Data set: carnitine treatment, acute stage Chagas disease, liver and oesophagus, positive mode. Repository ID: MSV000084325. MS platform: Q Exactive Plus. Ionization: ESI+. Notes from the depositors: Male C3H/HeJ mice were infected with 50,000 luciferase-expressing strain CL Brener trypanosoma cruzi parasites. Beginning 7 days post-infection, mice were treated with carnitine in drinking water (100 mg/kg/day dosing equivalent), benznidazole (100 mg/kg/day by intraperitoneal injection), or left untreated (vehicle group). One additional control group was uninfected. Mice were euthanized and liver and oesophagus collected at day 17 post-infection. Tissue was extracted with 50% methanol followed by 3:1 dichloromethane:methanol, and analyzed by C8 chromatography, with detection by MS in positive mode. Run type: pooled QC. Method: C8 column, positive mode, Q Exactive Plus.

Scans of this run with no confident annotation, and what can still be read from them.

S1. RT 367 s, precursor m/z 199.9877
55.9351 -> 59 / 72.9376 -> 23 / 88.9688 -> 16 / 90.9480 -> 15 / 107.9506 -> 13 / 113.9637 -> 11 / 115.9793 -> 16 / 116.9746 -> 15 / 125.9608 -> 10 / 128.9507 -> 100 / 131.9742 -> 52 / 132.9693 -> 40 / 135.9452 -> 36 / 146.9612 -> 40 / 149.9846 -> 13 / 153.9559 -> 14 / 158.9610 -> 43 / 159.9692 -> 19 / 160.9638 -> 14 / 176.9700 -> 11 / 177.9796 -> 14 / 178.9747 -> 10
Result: Likely inorganic or metal-containing ion.

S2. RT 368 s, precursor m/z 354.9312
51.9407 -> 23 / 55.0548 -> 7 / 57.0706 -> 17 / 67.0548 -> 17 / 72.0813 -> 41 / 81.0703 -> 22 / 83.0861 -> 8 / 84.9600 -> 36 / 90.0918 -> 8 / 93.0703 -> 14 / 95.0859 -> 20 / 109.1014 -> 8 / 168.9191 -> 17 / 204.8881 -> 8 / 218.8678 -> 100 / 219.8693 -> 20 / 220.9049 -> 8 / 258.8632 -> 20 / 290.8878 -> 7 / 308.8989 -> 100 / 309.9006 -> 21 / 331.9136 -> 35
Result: Likely inorganic or metal-containing ion. This scan alone may not settle the call.

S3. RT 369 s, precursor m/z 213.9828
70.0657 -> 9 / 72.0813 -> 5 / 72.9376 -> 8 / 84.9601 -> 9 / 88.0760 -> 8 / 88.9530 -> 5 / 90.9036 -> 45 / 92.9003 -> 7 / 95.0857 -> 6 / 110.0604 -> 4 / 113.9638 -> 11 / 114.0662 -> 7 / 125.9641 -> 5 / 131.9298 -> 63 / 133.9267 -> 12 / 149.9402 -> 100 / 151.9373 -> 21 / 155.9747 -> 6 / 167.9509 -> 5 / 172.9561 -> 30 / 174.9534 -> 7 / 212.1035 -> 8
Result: Likely inorganic or metal-containing ion.

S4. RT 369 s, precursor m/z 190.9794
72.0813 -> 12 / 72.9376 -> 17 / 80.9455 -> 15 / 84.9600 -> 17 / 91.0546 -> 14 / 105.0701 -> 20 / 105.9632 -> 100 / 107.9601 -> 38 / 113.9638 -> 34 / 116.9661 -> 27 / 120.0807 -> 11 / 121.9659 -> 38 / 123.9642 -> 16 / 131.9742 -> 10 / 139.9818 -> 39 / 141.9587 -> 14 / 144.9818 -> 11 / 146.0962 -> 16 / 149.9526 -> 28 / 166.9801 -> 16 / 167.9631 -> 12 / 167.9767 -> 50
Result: Likely inorganic or metal-containing ion.

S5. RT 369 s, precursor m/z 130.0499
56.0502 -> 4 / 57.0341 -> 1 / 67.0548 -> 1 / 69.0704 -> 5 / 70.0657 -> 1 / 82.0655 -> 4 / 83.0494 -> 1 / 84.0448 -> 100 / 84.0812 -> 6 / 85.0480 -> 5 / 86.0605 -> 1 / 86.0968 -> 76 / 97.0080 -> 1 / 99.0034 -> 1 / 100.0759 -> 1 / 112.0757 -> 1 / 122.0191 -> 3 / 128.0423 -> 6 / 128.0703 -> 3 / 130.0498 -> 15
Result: Likely Pyroglutamic acid, O=C1CCC(C(=O)O)N1 or a close isomer (C5H7NO3, [M+H]+).
Fragment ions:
- 130.0498 C5H8NO3+ (precursor)
- 84.0448 C4H6NO+ (loss of CH2O2)
Chance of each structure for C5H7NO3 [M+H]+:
- Pyroglutamic acid, O=C1CCC(C(=O)O)N1, p=0.41
- 4-hydroxy-2,3-dihydro-1H-pyrrole-2-carboxylic acid, O=C(O)C1CC(O)=CN1, p=0.03
- not listed, p=0.56

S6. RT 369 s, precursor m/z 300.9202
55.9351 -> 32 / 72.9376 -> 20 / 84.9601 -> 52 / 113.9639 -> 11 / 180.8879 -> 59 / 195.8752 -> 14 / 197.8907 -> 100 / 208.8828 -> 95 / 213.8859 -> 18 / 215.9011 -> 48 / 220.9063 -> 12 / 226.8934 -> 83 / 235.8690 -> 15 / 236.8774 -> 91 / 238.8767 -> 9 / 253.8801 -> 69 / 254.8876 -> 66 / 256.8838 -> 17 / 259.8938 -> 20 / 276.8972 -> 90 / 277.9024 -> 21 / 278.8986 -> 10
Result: Likely inorganic or metal-containing ion.

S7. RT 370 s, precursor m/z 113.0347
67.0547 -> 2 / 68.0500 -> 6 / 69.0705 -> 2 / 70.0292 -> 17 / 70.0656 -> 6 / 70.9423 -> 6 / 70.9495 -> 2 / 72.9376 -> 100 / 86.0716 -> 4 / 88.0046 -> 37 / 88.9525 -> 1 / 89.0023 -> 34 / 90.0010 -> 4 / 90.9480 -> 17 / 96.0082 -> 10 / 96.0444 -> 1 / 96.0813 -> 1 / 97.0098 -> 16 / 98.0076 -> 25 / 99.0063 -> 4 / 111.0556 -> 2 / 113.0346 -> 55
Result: Composition C4H5N2O2+; not identified further. Some main peaks are unassigned, so the spectrum may be mixed.

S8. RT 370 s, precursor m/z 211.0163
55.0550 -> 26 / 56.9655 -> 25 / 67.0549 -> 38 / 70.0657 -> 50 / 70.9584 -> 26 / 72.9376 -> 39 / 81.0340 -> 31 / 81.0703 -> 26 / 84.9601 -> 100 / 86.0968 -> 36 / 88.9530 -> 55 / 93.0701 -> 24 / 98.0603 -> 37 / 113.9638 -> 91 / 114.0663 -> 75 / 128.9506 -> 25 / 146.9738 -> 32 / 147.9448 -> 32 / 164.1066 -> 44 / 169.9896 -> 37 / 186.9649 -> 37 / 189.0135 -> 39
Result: By mass alone: 81.0340 C5H5O+, 67.0549 C5H7+.

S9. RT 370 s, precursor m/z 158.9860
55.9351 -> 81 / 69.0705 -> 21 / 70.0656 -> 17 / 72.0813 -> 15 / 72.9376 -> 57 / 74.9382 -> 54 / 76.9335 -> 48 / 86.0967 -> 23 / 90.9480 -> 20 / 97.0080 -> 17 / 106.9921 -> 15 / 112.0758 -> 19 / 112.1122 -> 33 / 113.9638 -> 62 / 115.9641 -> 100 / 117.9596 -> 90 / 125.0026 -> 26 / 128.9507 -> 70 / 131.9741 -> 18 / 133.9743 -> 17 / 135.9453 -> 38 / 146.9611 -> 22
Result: Likely inorganic or metal-containing ion.

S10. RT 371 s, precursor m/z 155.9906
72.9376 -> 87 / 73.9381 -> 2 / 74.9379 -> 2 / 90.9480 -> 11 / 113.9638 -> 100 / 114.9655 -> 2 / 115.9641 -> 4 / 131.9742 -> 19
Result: Likely inorganic or metal-containing ion.

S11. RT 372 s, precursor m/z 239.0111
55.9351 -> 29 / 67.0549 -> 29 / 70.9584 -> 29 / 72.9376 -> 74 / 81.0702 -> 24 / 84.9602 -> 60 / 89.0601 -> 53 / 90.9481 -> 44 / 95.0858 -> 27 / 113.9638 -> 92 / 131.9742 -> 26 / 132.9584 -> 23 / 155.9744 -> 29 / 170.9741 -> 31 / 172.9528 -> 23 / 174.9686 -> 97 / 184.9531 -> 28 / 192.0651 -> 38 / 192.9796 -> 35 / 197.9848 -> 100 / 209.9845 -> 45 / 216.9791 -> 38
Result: Likely inorganic or metal-containing ion.

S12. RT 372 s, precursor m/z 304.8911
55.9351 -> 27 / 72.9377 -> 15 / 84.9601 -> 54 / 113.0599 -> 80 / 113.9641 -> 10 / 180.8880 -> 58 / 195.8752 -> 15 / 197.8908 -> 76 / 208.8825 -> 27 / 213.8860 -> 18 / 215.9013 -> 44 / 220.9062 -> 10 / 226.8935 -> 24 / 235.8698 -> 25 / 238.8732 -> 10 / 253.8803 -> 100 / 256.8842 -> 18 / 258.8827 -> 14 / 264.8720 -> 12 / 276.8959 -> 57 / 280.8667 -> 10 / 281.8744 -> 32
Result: Likely inorganic or metal-containing ion.

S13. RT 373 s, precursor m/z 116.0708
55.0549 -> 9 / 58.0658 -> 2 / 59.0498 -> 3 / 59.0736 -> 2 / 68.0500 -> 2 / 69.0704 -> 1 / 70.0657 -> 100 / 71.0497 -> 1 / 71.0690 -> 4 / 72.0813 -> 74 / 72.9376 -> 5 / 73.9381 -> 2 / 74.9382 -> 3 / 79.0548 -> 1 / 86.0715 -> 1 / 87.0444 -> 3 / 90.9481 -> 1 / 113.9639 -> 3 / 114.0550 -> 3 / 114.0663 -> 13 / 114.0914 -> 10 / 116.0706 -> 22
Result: Tentatively Proline, O=C(O)C1CCCN1 (C5H9NO2, [M+H]+).
Fragment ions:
- 116.0706 C5H10NO2+ (precursor)
- 72.0813 C4H10N+ (loss of CO2)
- 70.0657 C4H8N+ (loss of CH2O2)
- 55.0549 C4H7+ (loss of CH3NO2)
Chance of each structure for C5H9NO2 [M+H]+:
- Proline, O=C(O)C1CCCN1, p=0.68
- 2-imino-3-methylbutanoic acid, CC(C)C(=N)C(=O)O, p=0.04
- 2-(prop-1-enylamino)acetic acid, CC=CNCC(=O)O, p=0.03
- not listed, p=0.25

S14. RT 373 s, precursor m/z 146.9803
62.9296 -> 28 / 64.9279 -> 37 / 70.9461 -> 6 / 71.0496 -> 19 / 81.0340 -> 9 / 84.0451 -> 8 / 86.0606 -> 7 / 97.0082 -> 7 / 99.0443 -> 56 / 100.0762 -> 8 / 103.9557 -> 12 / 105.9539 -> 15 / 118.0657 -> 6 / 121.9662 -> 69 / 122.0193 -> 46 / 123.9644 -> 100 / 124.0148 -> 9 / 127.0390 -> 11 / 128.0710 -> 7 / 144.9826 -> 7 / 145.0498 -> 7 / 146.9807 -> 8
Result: Likely inorganic or metal-containing ion. This scan alone may not settle the call.

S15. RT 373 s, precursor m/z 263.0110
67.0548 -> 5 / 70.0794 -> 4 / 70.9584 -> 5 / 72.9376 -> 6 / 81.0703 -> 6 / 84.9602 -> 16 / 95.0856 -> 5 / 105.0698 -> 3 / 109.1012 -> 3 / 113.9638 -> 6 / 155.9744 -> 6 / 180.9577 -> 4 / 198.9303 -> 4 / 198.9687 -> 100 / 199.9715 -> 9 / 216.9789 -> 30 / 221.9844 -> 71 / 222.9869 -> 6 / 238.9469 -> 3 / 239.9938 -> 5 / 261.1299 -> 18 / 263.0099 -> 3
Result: Reads as iron adduct ion (FeC10H11N2O3+).

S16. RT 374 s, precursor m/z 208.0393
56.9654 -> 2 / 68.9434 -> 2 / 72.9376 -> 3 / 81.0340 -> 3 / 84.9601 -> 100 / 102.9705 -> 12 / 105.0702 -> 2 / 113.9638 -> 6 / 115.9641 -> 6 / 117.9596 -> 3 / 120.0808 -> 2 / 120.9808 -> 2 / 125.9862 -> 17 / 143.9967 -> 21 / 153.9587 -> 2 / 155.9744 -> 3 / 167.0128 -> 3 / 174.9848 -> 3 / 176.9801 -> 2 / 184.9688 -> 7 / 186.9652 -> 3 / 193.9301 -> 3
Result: Reads as calcium adduct ion (CaC7H10N3O2+).

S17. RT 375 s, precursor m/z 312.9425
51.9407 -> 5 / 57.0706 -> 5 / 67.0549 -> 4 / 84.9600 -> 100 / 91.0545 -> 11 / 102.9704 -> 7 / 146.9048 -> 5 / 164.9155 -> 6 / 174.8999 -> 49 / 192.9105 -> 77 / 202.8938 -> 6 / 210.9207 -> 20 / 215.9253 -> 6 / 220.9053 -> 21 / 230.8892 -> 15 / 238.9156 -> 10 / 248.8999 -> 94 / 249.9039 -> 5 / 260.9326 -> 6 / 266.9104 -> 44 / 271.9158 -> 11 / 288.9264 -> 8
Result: Likely inorganic or metal-containing ion.

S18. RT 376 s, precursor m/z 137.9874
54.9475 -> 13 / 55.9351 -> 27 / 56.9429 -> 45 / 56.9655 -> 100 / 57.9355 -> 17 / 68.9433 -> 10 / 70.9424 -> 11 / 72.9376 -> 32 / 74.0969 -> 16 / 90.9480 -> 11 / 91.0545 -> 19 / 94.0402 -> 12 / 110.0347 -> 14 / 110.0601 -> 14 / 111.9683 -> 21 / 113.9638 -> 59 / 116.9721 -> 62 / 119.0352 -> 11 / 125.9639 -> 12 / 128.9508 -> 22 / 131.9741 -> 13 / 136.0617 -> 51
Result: Likely inorganic or metal-containing ion. This scan alone may not settle the call.

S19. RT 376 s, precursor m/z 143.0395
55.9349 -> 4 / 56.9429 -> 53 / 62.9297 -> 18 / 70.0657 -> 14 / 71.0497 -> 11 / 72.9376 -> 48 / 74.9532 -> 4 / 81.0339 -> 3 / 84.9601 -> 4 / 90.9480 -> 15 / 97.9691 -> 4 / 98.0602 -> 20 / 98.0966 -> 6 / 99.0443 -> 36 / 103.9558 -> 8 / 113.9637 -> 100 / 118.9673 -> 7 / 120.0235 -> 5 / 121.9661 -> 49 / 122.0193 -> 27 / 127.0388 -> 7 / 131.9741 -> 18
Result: Likely inorganic or metal-containing ion. This scan alone may not settle the call.

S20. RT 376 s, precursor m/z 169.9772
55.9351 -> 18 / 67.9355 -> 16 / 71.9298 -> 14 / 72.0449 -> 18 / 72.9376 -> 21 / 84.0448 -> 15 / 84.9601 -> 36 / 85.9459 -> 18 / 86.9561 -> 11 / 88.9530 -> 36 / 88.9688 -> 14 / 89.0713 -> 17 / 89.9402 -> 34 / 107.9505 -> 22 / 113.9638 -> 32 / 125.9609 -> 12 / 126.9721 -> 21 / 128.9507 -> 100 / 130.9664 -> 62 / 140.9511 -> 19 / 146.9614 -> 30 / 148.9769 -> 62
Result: Likely inorganic or metal-containing ion.

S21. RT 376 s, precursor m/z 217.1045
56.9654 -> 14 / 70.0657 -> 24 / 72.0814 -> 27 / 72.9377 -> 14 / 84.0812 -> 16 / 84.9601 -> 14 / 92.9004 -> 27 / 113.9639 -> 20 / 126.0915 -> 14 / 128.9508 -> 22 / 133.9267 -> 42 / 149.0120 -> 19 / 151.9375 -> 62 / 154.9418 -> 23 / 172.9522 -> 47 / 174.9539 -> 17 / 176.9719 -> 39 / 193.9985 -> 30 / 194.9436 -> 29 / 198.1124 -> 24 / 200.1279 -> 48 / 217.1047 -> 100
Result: By mass alone: 126.0915 C7H12NO+, 84.0812 C5H10N+. Often a marker: 84.0812 (lysine or pipecolate immonium); isomers are possible.

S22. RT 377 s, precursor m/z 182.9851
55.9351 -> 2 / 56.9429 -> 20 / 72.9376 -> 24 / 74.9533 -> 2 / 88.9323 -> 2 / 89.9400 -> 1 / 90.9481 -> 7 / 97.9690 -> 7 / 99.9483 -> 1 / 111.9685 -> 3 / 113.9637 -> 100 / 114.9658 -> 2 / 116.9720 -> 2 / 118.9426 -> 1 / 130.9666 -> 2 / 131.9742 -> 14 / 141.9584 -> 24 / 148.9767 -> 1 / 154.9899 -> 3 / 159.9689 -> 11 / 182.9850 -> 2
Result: Likely inorganic or metal-containing ion.
